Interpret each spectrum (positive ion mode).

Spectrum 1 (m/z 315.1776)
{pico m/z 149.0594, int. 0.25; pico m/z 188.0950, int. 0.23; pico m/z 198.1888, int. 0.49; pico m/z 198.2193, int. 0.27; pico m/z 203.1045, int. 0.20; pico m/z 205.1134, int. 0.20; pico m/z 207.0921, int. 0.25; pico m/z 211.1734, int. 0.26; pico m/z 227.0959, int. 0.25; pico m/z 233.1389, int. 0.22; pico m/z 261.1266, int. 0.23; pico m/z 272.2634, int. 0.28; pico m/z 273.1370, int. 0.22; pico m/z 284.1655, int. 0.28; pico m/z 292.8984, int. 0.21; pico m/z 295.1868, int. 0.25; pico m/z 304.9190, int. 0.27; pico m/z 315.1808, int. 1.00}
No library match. No confident formula. RT = 4.0 min

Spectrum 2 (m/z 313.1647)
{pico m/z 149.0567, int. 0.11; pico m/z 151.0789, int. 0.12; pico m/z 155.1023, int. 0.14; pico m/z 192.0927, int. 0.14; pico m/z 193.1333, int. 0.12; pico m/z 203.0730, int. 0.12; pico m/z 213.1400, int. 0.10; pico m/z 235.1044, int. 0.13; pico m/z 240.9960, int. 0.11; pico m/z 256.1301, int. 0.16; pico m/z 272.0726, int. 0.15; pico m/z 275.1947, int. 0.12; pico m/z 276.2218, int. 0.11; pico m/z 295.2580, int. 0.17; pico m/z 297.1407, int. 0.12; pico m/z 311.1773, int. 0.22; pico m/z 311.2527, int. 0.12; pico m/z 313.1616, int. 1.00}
Tentative composition C14H26NaO6+. The call may need more than this one scan. Some main peaks are unassigned, so the spectrum may be mixed. RT = 4.2 min

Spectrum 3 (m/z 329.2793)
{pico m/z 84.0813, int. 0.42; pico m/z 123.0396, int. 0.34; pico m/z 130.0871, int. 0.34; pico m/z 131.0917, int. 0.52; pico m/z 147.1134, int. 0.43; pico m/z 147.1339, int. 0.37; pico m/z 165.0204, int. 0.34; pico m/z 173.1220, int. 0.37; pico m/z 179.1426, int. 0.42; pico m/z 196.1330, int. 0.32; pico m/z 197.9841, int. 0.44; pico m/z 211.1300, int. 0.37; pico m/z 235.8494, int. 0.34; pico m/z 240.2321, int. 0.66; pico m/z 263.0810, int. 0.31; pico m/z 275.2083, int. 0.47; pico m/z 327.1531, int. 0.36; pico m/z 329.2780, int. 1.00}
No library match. No confident formula. By mass alone: 130.0871 C6H12NO2+, 84.0813 C5H10N+. RT = 4.7 min

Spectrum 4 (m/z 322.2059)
{pico m/z 77.0523, int. 0.03; pico m/z 96.9903, int. 0.04; pico m/z 133.0573, int. 0.03; pico m/z 140.0380, int. 1.00 C3H10NO3S+; pico m/z 141.0474, int. 0.06; pico m/z 142.0311, int. 0.20 C6H8NOS+; pico m/z 145.0537, int. 0.09; pico m/z 184.1739, int. 0.05; pico m/z 239.0427, int. 0.06; pico m/z 239.1165, int. 0.07; pico m/z 253.9101, int. 0.05; pico m/z 265.1429, int. 0.03; pico m/z 269.1870, int. 0.02; pico m/z 277.1284, int. 0.04; pico m/z 301.1172, int. 0.09; pico m/z 302.9284, int. 0.05; pico m/z 322.2045, int. 0.45 C15H32NO4S+ precursor}
Tentative composition C15H32NO4S+. Another ion of the same compound would help confirm this. RT = 4.9 min

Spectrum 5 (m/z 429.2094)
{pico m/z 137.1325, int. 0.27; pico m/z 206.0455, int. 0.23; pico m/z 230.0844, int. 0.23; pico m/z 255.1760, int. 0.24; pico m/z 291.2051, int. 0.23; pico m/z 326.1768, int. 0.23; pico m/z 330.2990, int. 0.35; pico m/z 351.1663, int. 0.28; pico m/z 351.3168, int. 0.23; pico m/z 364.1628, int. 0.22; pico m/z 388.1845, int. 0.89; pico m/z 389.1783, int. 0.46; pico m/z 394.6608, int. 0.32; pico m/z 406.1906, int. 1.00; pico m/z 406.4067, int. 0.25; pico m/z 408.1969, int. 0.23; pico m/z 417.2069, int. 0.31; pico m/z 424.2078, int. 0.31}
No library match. No confident formula. By mass alone: 137.1325 C10H17+. RT = 5.6 min

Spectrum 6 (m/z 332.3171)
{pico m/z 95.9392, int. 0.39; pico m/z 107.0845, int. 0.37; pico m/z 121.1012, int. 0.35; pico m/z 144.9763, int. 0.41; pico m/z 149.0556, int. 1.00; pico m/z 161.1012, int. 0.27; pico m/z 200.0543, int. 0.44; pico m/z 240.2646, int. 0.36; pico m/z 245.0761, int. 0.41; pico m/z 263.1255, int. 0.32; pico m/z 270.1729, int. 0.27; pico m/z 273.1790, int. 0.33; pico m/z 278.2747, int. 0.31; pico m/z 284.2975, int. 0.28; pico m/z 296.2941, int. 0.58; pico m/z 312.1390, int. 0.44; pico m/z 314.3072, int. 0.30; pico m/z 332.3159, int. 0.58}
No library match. No confident formula. Precursor loses 2 H2O to 296.2941. By mass alone: 121.1012 C9H13+. RT = 5.6 min

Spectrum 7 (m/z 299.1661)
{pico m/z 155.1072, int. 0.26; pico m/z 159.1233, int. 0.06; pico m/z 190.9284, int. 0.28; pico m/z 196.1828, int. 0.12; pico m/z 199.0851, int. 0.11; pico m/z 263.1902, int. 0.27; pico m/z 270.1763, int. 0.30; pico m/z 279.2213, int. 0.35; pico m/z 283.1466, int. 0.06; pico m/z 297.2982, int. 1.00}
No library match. No confident formula. By mass alone: 159.1233 C6H15N4O+, 155.1072 C9H15O2+. RT = 5.7 min

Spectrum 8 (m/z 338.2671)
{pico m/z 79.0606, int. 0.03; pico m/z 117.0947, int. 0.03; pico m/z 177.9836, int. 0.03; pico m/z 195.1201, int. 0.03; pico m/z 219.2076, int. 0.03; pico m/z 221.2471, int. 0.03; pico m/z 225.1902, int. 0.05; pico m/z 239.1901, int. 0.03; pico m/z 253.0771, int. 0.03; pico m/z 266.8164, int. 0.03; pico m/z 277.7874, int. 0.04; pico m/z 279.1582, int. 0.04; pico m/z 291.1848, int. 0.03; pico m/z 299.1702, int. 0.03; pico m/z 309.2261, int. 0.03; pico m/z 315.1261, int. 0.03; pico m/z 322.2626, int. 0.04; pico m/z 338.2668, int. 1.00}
Tentative composition C18H37NNaO3+. Another ion of the same compound would help confirm this. RT = 5.8 min

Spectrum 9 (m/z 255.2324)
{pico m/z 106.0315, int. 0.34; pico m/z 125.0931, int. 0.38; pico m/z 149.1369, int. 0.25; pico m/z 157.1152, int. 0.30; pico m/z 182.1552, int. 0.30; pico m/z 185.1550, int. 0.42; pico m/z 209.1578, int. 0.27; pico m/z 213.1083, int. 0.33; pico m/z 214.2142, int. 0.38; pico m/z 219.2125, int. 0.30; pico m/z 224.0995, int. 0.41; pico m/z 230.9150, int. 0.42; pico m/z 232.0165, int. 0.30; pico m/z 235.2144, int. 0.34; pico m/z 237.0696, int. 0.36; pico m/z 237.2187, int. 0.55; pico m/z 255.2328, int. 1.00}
Tentative composition C16H31O2+. The call may need more than this one scan. Some main peaks are unassigned, so the spectrum may be mixed. RT = 6.1 min

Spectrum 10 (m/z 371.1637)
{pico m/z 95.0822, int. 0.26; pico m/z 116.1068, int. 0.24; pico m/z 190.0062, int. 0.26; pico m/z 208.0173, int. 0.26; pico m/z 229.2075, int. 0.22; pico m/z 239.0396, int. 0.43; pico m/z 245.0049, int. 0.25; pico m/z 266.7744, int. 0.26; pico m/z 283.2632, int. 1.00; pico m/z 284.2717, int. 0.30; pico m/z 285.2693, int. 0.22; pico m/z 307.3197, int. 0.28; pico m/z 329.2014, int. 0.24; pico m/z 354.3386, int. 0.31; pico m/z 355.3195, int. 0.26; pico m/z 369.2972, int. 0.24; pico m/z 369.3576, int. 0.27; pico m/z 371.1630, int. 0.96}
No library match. No confident formula. RT = 6.3 min

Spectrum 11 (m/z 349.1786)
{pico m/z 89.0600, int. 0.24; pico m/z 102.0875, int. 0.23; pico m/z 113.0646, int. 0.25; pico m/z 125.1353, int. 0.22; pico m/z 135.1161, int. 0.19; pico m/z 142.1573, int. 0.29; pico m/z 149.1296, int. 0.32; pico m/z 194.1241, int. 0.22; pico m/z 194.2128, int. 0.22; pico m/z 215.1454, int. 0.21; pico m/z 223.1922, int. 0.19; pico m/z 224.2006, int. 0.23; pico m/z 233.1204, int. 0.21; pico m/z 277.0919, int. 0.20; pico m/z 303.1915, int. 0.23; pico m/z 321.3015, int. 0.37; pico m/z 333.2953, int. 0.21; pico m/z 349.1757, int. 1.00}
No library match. No confident formula. By mass alone: 135.1161 C10H15+, 89.0600 C4H9O2+. RT = 6.4 min

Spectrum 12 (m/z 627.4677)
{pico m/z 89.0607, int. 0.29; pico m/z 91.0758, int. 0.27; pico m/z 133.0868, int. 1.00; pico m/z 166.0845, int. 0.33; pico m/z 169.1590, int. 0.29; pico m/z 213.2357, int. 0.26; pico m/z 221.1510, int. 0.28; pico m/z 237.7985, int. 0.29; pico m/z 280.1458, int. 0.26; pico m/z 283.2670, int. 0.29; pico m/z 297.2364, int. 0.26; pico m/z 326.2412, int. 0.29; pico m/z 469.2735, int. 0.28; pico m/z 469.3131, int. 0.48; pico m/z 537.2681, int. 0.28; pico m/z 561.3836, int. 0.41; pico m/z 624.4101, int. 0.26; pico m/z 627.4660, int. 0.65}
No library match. No confident formula. By mass alone: 91.0758 C4H11O2+, 89.0607 C4H9O2+. RT = 6.7 min

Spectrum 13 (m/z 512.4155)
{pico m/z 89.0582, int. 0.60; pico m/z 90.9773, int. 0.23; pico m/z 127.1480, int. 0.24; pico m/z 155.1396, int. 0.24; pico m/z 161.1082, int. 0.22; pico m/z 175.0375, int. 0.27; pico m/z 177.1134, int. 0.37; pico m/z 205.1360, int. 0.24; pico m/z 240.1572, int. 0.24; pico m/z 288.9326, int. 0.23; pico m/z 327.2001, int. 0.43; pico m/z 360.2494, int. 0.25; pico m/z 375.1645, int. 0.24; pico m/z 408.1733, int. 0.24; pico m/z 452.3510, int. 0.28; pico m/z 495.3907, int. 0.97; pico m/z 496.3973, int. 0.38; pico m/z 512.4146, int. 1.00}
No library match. No confident formula. By mass alone: 127.1480 C9H19+. RT = 6.8 min

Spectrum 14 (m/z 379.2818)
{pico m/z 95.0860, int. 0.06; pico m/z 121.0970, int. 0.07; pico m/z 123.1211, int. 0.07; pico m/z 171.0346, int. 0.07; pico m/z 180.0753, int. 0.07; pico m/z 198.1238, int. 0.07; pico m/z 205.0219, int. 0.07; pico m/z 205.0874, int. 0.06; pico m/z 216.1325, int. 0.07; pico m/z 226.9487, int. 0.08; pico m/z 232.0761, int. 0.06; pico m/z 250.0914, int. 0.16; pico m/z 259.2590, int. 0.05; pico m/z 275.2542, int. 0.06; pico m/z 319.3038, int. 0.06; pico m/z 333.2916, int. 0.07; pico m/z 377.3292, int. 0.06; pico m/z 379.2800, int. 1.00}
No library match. No confident formula. By mass alone: 121.0970 C4H13N2O2+, 95.0860 C7H11+. RT = 7.5 min

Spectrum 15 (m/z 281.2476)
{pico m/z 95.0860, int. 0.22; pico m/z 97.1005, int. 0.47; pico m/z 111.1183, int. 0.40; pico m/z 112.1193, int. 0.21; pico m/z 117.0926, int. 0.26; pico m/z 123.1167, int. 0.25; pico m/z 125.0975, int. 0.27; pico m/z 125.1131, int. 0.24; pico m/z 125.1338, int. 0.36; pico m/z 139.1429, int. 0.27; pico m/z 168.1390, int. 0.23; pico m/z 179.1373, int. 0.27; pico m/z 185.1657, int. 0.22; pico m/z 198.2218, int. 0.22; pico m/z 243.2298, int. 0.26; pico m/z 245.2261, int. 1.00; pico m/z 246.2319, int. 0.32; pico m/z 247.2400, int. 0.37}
Ion formula C18H33O2+; adduct and structure open. This scan alone may not settle the call. RT = 7.5 min

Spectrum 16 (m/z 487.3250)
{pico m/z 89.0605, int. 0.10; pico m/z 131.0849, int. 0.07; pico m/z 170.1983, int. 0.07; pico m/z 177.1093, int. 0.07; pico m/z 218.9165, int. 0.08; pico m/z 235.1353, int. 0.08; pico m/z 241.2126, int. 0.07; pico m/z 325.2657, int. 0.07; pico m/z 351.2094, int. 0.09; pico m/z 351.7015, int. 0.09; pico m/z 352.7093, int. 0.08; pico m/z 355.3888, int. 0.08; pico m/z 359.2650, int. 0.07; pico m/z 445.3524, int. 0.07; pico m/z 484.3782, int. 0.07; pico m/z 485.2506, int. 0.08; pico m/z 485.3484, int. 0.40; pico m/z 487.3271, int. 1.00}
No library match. No confident formula. Precursor loses C6H10O5 to 325.2657. By mass alone: 131.0849 C10H11+, 89.0605 C4H9O2+. RT = 7.9 min

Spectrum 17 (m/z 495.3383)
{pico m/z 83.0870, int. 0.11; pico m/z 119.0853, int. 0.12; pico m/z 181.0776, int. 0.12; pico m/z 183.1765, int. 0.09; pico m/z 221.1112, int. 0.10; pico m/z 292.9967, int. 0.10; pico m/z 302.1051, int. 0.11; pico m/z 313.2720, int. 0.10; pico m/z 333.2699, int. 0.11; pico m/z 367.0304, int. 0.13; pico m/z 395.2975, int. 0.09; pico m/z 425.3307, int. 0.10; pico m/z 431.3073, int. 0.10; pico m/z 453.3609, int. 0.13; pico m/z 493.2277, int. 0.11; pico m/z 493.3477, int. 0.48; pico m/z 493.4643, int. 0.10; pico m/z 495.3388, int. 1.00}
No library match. No confident formula. By mass alone: 119.0853 C9H11+. RT = 8.2 min

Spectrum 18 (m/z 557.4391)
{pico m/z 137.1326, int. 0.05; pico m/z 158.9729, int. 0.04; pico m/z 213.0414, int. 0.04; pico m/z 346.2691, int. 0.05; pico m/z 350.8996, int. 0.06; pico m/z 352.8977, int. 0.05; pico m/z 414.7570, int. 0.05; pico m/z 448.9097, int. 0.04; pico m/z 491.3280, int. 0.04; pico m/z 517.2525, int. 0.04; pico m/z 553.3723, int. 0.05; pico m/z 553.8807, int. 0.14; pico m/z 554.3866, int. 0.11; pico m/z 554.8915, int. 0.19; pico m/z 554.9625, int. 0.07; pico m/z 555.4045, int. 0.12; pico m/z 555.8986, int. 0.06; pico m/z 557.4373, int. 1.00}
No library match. No confident formula. By mass alone: 137.1326 C10H17+. RT = 8.6 min

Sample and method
Species: Homo sapiens
Acquired on: maXis
Run details: clinical group: healthy; material: hand skin swab; extract: ethanol-water (1:1); method: C18 reverse phase, ESI positive, maXis
Study: Trace detection of skin molecules on objects Volunteers 1-11 MS/MS Data
